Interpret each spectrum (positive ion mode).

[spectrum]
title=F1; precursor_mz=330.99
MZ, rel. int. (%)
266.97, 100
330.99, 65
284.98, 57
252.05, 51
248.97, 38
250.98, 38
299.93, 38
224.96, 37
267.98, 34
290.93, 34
Reads as inorganic or metal-containing ion. It comes off at 6.3 min.

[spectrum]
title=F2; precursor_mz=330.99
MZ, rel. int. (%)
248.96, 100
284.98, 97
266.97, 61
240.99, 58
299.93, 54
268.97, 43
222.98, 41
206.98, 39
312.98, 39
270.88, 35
Reads as inorganic or metal-containing ion. It comes off at 6.3 min.

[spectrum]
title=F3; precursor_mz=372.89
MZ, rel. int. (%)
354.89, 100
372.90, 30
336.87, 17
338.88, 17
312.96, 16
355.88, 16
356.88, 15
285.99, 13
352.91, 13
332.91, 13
Reads as inorganic or metal-containing ion. It comes off at 7.1 min.

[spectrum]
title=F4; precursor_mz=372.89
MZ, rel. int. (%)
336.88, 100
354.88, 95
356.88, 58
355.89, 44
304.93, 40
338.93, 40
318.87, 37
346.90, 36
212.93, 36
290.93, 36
Reads as inorganic or metal-containing ion. It comes off at 7.6 min.

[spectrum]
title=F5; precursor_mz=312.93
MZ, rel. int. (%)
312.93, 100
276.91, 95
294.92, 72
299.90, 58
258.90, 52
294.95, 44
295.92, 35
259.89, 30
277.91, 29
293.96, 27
Reads as inorganic or metal-containing ion. It comes off at 7.7 min.

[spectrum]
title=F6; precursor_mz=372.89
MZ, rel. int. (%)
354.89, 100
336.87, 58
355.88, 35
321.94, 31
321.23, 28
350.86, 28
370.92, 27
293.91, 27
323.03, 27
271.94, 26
Reads as inorganic or metal-containing ion. It comes off at 7.7 min.

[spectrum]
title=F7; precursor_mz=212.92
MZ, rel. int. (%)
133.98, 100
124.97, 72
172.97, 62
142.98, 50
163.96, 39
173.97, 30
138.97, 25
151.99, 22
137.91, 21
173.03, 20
Reads as inorganic or metal-containing ion. It comes off at 7.7 min.

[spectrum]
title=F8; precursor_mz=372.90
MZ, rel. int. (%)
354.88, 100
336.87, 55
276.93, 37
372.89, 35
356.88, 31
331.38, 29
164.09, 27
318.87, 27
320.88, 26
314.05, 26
Reads as inorganic or metal-containing ion. It comes off at 7.8 min.

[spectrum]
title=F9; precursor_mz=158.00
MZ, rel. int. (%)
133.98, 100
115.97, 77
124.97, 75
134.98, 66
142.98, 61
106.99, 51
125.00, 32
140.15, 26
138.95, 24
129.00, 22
Reads as inorganic or metal-containing ion. It comes off at 7.9 min.

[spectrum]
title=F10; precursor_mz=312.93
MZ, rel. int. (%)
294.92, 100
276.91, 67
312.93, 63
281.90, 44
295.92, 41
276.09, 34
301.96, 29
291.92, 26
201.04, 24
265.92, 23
Reads as inorganic or metal-containing ion. It comes off at 7.9 min.

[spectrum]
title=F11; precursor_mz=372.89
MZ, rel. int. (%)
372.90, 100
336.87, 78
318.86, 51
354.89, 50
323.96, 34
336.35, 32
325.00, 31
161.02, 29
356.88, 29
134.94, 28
Reads as inorganic or metal-containing ion. It comes off at 8.3 min.

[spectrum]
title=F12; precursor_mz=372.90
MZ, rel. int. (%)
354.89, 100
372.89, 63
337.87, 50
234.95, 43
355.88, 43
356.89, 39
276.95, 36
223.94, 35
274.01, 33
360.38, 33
Reads as inorganic or metal-containing ion. It comes off at 8.9 min.

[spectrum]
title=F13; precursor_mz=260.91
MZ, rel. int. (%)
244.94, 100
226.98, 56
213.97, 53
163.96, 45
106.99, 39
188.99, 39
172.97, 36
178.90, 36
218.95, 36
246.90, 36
Reads as inorganic or metal-containing ion. It comes off at 9.3 min.

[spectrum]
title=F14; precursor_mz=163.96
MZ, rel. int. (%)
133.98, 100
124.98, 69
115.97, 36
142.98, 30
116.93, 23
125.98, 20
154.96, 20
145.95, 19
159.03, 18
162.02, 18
Reads as inorganic or metal-containing ion. It comes off at 10.1 min.

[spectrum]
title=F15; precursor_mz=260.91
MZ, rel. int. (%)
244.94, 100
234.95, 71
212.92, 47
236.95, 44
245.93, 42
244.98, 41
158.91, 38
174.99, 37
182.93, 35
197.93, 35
Reads as inorganic or metal-containing ion. It comes off at 10.1 min.

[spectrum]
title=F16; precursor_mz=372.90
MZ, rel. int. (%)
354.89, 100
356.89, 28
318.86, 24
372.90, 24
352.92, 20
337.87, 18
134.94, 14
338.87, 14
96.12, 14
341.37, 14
Reads as inorganic or metal-containing ion. It comes off at 10.2 min.

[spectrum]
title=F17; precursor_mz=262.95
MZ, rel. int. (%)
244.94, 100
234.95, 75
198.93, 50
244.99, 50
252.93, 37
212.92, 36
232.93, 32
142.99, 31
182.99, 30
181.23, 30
Reads as inorganic or metal-containing ion. It comes off at 10.2 min.

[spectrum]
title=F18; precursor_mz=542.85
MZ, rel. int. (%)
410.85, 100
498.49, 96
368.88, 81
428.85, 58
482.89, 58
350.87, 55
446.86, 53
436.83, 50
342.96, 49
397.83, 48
Reads as inorganic or metal-containing ion. It comes off at 10.2 min.

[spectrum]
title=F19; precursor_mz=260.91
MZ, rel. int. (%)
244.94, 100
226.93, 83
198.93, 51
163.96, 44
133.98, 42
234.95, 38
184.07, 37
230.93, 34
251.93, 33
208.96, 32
Reads as inorganic or metal-containing ion. It comes off at 10.3 min.

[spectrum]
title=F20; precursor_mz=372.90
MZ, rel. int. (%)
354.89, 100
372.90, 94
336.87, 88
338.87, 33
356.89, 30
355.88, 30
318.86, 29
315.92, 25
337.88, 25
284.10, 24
Reads as inorganic or metal-containing ion. It comes off at 10.6 min.

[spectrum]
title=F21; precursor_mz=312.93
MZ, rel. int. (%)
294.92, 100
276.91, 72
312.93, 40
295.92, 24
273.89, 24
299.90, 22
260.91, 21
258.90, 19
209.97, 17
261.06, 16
Reads as inorganic or metal-containing ion. It comes off at 10.6 min.

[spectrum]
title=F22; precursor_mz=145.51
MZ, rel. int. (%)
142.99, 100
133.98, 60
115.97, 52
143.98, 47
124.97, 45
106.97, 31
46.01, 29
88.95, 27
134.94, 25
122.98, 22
Reads as inorganic or metal-containing ion. It comes off at 11.1 min.

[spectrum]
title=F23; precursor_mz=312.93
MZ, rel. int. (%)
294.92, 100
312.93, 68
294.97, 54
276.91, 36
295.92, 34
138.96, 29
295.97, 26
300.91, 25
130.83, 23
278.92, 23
Reads as inorganic or metal-containing ion. It comes off at 11.2 min.

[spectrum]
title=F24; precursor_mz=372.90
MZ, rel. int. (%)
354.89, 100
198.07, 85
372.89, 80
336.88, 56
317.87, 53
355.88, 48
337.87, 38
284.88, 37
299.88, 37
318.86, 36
Reads as inorganic or metal-containing ion. It comes off at 11.8 min.

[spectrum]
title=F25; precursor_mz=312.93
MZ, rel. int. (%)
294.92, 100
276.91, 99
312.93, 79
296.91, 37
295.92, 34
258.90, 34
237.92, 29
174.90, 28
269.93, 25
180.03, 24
Reads as inorganic or metal-containing ion. It comes off at 11.8 min.

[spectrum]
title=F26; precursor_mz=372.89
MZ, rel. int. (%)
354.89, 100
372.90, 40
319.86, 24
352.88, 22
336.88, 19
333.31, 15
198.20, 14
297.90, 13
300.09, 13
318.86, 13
Reads as inorganic or metal-containing ion. It comes off at 11.8 min.

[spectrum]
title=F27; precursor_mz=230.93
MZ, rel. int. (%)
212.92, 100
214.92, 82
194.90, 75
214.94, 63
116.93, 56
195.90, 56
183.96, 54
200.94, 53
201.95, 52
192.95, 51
Reads as inorganic or metal-containing ion. It comes off at 11.9 min.

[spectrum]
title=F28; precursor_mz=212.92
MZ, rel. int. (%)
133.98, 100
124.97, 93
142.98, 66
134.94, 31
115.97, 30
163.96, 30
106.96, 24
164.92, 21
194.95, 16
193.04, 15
Reads as inorganic or metal-containing ion. It comes off at 11.9 min.

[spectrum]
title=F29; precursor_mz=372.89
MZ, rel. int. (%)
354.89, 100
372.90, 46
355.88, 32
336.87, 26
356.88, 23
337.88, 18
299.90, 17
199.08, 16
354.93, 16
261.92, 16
Reads as inorganic or metal-containing ion. It comes off at 12.0 min.

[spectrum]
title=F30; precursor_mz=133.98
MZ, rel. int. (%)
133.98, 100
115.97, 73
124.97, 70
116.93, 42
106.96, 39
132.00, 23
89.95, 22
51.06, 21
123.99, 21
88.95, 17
Reads as inorganic or metal-containing ion. It comes off at 12.0 min.

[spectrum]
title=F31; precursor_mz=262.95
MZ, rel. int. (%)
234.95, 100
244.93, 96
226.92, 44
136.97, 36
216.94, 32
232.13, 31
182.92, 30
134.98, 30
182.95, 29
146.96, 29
Reads as inorganic or metal-containing ion. It comes off at 12.0 min.

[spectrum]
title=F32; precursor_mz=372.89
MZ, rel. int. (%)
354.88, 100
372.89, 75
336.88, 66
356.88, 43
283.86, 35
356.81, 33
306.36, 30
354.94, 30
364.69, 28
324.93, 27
Reads as inorganic or metal-containing ion. It comes off at 12.3 min.

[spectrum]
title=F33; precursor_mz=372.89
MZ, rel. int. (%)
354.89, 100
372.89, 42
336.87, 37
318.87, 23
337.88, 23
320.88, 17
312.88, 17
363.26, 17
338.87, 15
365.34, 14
Reads as inorganic or metal-containing ion. It comes off at 12.3 min.

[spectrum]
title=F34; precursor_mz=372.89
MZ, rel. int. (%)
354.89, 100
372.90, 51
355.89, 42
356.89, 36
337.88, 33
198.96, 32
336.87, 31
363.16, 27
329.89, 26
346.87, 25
Reads as inorganic or metal-containing ion. It comes off at 12.4 min.

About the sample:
Acquired on: maXis
Run details: material: plant feed; run type: medium control; dose: 10 mg per 100 uL
Dataset: Autism MIA mouse model 20140808
Repository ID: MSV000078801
